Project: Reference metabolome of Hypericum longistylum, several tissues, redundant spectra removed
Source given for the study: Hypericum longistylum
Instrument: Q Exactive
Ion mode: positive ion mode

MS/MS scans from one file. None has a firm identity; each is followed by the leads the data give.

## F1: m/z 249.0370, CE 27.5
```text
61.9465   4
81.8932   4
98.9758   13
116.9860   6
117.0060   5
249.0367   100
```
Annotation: Likely inorganic or metal-containing ion. Confidence 0.65.

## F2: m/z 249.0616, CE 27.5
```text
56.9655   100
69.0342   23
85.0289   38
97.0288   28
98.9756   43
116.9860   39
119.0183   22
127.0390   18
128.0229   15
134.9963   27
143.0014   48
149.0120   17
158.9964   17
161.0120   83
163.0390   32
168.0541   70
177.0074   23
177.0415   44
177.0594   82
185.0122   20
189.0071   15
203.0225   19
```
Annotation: Small ions: 127.0390 C6H7O3+, 97.0288 C5H5O2+, 85.0289 C4H5O2+, 69.0342 C4H5O+. No formula scored well. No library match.

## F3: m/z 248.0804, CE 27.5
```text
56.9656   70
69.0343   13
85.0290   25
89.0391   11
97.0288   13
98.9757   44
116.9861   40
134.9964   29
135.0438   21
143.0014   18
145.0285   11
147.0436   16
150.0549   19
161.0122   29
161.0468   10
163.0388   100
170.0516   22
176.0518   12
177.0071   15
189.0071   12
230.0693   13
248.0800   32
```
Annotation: Losses from the precursor: H2O to 230.0693, C3H9N to 189.0071. Small ions: 97.0288 C5H5O2+, 89.0391 C7H5+, 85.0290 C4H5O2+. No formula scored well. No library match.

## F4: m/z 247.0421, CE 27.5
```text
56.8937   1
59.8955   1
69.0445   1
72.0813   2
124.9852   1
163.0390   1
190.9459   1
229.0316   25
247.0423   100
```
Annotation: Losses from the precursor: H2O to 229.0316. Tentative formulas, best first: C7H12NaO8+, score 0.62; C13H11O3S+, score 0.36. If right, neutral C7H12O8, [M+Na]+. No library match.

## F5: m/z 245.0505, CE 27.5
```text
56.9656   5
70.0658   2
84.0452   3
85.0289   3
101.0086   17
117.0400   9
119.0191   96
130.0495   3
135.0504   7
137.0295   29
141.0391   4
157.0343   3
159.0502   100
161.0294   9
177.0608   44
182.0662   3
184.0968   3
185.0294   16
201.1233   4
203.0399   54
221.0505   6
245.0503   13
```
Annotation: Losses from the precursor: C2H2O to 203.0399, C2H4O2 to 185.0294, C3H2O3 to 159.0502. No formula scored well. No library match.

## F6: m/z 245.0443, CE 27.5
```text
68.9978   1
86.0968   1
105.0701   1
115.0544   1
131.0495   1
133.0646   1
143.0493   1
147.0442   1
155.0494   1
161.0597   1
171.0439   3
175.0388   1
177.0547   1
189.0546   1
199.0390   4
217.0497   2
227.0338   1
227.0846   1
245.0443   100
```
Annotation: Losses from the precursor: H2O to 227.0338, CO to 217.0497, CH2O2 to 199.0390, C2H2O3 to 171.0439. Small ions: 115.0544 C9H7+, 105.0701 C8H9+. No formula scored well. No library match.

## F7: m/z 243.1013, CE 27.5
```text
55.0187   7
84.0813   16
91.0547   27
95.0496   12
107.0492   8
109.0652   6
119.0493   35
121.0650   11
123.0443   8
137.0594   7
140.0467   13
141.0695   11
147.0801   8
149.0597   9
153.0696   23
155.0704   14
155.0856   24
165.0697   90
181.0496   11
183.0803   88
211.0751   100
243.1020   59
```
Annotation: Losses from the precursor: CH4O to 211.0751, C2H4O2 to 183.0803. Small ions: 155.0856 C12H11+, 155.0704 C8H11O3+, 141.0695 C11H9+, 123.0443 C7H7O2+, 121.0650 C8H9O+, 109.0652 C7H9O+, 107.0492 C7H7O+, 95.0496 C6H7O+, 91.0547 C7H7+, 84.0813 C5H10N+. Possible markers: 91.0547 (benzyl or tropylium), 84.0813 (lysine or pipecolate immonium). No formula scored well. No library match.

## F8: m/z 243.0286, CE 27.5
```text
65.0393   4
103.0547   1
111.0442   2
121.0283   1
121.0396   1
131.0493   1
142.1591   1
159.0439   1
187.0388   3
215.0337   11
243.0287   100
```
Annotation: C13H7O5+; most likely C13H6O5 as [M+H]+. No structure assigned. Confidence 0.79.
Chance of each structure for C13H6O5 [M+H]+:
  3-(1,3-dioxoinden-2-ylidene)oxolane-2,4-dione, O=C1COC(=O)C1=C1C(=O)c2ccccc2C1=O 0.25
  O=C1OC(=O)c2cc3c(c4cccc1c24)COO3 0.14
  other 0.61
Peak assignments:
  159.0439: C10H7O2+ loss of C3O3
  187.0388: C11H7O3+ loss of C2O2
  215.0337: C12H7O4+ loss of CO
  243.0287: C13H7O5+ precursor

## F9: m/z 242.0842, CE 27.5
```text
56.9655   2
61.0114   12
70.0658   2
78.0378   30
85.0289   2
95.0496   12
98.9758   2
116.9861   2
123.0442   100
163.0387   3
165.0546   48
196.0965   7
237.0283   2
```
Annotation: Tentative formulas, best first: C11H16NO3S+, score 0.75. If right, neutral C11H15NO3S, [M+H]+. Under C11H16NO3S+: main product ions: 196.0965 C10H14NO3+, 165.0546 C9H9O3+, 123.0442 C7H7O2+, 95.0496 C6H7O+, 78.0378 C2H8NS+, 61.0114 C2H5S+. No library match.

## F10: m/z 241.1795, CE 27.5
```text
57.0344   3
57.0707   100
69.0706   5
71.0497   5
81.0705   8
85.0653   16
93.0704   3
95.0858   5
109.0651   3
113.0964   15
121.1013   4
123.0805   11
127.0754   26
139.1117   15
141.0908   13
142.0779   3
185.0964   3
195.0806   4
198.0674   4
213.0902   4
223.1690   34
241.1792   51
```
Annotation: C14H25O3+; most likely C14H24O3 as [M+H]+. No structure assigned. Confidence 0.85.
Peak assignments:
  57.0707: C4H9+ loss of C10H16O3
  69.0706: C5H9+ loss of C9H16O3
  71.0497: C4H7O+ loss of C10H18O2
  81.0705: C6H9+ loss of C8H16O3
  85.0653: C5H9O+ loss of C9H16O2
  95.0858: C7H11+ loss of C7H14O3
  113.0964: C7H13O+ loss of C7H12O2
  123.0805: C8H11O+ loss of C6H14O2
  127.0754: C7H11O2+ loss of C7H14O
  139.1117: C9H15O+ loss of C5H10O2
  141.0908: C8H13O2+ loss of C6H12O
  223.1690: C14H23O2+ loss of H2O
  241.1792: C14H25O3+ precursor

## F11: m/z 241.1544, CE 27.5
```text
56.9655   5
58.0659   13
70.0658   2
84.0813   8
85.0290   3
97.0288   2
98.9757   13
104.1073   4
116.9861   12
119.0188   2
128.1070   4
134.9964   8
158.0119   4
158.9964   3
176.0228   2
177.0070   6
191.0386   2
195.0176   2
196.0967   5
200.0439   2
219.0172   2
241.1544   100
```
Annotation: Best ion formula, uncertain: C12H21N2O3+. The call may need more than this one scan.

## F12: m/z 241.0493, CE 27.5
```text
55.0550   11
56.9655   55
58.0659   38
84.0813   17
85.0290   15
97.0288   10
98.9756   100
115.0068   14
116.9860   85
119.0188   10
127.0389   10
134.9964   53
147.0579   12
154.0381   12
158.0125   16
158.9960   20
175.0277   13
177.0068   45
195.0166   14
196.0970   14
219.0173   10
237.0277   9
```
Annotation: Probably not a sample metabolite as such: calcium adduct ion, CaC8H13N2O4+. Confidence 0.53.

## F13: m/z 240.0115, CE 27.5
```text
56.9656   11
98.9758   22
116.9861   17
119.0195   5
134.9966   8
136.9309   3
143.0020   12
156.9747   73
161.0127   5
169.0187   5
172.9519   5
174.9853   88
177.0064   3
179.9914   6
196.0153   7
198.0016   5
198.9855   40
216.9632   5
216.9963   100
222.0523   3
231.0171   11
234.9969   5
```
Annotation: Likely inorganic or metal-containing ion. Confidence 0.80.

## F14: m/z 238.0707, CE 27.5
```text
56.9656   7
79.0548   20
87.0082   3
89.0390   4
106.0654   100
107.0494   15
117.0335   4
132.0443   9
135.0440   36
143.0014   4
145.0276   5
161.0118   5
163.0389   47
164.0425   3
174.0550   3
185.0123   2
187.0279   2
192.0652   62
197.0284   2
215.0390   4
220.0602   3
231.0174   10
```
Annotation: [M+H]+ of C11H11NO5; best candidate, uncertain: 3-[[carboxy(phenyl)methyl]amino]-3-oxopropanoic acid, O=C(O)CC(=O)NC(C(=O)O)c1ccccc1. Confidence 0.69.
Chance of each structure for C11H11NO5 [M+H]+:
  3-[[carboxy(phenyl)methyl]amino]-3-oxopropanoic acid, O=C(O)CC(=O)NC(C(=O)O)c1ccccc1 0.69
  other 0.31
Peak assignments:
  79.0548: C6H7+ loss of C5H5NO5
  89.0390: C7H5+ loss of C4H7NO5
  106.0654: C7H8N+ loss of C4H4O5
  107.0494: C7H7O+ loss of C4H5NO4
  132.0443: C8H6NO+ loss of C3H6O4
  135.0440: C8H7O2+ loss of C3H5NO3
  145.0276: C9H5O2+ loss of C2H7NO3
  163.0389: C9H7O3+ loss of C2H5NO2
  192.0652: C10H10NO3+ loss of CH2O2

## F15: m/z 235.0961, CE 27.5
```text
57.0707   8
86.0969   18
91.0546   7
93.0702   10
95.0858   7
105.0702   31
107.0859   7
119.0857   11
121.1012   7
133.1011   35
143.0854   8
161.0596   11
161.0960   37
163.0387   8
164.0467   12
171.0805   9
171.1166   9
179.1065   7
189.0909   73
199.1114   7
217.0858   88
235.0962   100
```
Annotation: Losses from the precursor: H2O to 217.0858, CH2O2 to 189.0909, C2H2O3 to 161.0960. Small ions: 143.0854 C11H11+, 133.1011 C10H13+, 121.1012 C9H13+, 119.0857 C9H11+, 107.0859 C8H11+, 105.0702 C8H9+, 95.0858 C7H11+, 93.0702 C7H9+, 91.0546 C7H7+, 86.0969 C5H12N+. Possible markers: 86.0969 (leucine or isoleucine immonium). No formula scored well. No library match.

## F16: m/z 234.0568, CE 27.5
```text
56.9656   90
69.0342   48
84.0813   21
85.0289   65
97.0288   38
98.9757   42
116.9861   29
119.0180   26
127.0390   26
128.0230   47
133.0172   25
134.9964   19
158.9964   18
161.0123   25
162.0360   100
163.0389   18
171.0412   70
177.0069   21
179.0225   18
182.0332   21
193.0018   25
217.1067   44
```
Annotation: Small ions: 97.0288 C5H5O2+, 85.0289 C4H5O2+, 84.0813 C5H10N+, 69.0342 C4H5O+. Possible markers: 84.0813 (lysine or pipecolate immonium). No formula scored well. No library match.

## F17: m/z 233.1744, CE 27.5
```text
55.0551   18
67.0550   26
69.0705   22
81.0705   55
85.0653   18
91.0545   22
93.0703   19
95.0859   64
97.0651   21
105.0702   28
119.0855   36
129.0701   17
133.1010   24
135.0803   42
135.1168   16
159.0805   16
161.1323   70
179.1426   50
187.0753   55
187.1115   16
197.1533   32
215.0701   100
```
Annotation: C12H25O4+; most likely C12H24O4 as [M+H]+. No structure assigned. Confidence 0.94.
Chance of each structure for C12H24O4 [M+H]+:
  11,12-dihydroxydodecanoic acid, O=C(O)CCCCCCCCCC(O)CO 0.04
  O=C(O)CCCCC(O)CCCCCCO (in silico) 0.03
  O=C(O)CCCCCC(O)CCCCCO (in silico) 0.03
  other 0.90
Peak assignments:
  55.0551: C4H7+ loss of C8H18O4
  67.0550: C5H7+ loss of C7H18O4
  69.0705: C5H9+ loss of C7H16O4
  81.0705: C6H9+ loss of C6H16O4
  85.0653: C5H9O+ loss of C7H16O3
  91.0545: C7H7+ loss of C5H18O4
  93.0703: C7H9+ loss of C5H16O4
  95.0859: C7H11+ loss of C5H14O4
  97.0651: C6H9O+ loss of C6H16O3
  105.0702: C8H9+ loss of C4H16O4
  119.0855: C9H11+ loss of C3H14O4
  133.1010: C10H13+ loss of C2H12O4
  135.0803: C9H11O+ loss of C3H14O3
  135.1168: C10H15+ loss of C2H10O4
  161.1323: C12H17+ loss of H8O4
  179.1426: C12H19O+ loss of 3 H2O
  197.1533: C12H21O2+ loss of 2 H2O

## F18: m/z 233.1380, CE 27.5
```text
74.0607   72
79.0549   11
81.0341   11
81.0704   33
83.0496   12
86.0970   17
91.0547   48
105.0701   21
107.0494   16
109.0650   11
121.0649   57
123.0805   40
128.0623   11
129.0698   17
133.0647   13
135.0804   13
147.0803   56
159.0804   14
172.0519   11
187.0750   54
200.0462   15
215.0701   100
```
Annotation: Small ions: 105.0701 C8H9+, 91.0547 C7H7+, 86.0970 C5H12N+, 83.0496 C5H7O+, 81.0704 C6H9+, 79.0549 C6H7+, 74.0607 C3H8NO+. Possible markers: 91.0547 (benzyl or tropylium), 86.0970 (leucine or isoleucine immonium). No formula scored well. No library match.

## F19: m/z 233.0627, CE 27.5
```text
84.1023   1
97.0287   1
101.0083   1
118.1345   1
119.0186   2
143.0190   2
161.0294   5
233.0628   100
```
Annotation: Best ion formula, uncertain: C7H14NaO7+. The call may need more than this one scan.

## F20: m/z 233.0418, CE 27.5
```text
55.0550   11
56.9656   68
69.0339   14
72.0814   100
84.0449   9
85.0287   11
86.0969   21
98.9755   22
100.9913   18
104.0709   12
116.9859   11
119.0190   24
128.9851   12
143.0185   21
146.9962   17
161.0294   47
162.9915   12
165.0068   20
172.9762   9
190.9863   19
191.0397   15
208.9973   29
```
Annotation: Small ions: 104.0709 C4H10NO2+, 85.0287 C4H5O2+, 69.0339 C4H5O+. No formula scored well. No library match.

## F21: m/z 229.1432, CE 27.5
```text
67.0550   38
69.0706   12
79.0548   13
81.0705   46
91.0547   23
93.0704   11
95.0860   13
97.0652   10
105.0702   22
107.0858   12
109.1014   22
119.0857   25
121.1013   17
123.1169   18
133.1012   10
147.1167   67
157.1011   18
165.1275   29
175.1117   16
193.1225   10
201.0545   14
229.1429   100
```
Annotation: Tentatively the lipid FA 12:2;O2 (C12H20O4, [M+H]+). Confidence 0.66.
Peak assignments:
  67.0550: C5H7+ loss of C7H14O4
  69.0706: C5H9+ loss of C7H12O4
  79.0548: C6H7+ loss of C6H14O4
  81.0705: C6H9+ loss of C6H12O4
  91.0547: C7H7+ loss of C5H14O4
  93.0704: C7H9+ loss of C5H12O4
  95.0860: C7H11+ loss of C5H10O4
  97.0652: C6H9O+ loss of C6H12O3
  105.0702: C8H9+ loss of C4H12O4
  107.0858: C8H11+ loss of C4H10O4
  109.1014: C8H13+ loss of C4H8O4
  119.0857: C9H11+ loss of C3H10O4
  121.1013: C9H13+ loss of C3H8O4
  123.1169: C9H15+ loss of C3H6O4
  133.1012: C10H13+ loss of C2H8O4
  147.1167: C11H15+ loss of CH6O4
  157.1011: C12H13+ loss of H8O4
  165.1275: C11H17O+ loss of CH2O2 + H2O
  175.1117: C12H15O+ loss of 3 H2O
  193.1225: C12H17O2+ loss of 2 H2O
  229.1429: C12H21O4+ precursor

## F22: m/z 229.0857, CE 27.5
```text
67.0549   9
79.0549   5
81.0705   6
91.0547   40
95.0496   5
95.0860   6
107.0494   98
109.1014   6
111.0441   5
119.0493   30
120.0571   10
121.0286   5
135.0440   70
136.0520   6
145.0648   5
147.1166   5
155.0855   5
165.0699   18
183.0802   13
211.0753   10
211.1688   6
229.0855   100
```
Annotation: Likely O=C1C=C(C=Cc2ccc(O)cc2)C=C(O)C1 (C14H12O3, [M+H]+). Class: Stilbenes. Confidence 0.73.
Chance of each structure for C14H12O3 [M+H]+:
  O=C1C=C(C=Cc2ccc(O)cc2)C=C(O)C1 0.73
  other 0.27
Peak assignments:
  67.0549: C5H7+ loss of C9H6O3
  79.0549: C6H7+ loss of C8H6O3
  81.0705: C6H9+ loss of C8H4O3
  91.0547: C7H7+ benzyl/tropylium
  95.0496: C6H7O+ from *c1ccc(O)cc1
  107.0494: C7H7O+ loss of C7H6O2
  111.0441: C6H7O2+ from *C1=CC(=O)CC(O)=C1
  119.0493: C8H7O+ from *C=Cc1ccc(O)cc1
  120.0571: C8H8O+•
  121.0286: C7H5O2+ loss of C7H8O
  135.0440: C8H7O2+ from *C=CC1=CC(=O)CC(O)=C1
  145.0648: C10H9O+ loss of C4H4O2
  155.0855: C12H11+ loss of C2H2O3
  165.0699: C13H9+ loss of CH2O2 + H2O
  183.0802: C13H11O+ loss of CH2O2
  211.0753: C14H11O2+ loss of H2O
  229.0855: C14H13O3+ precursor
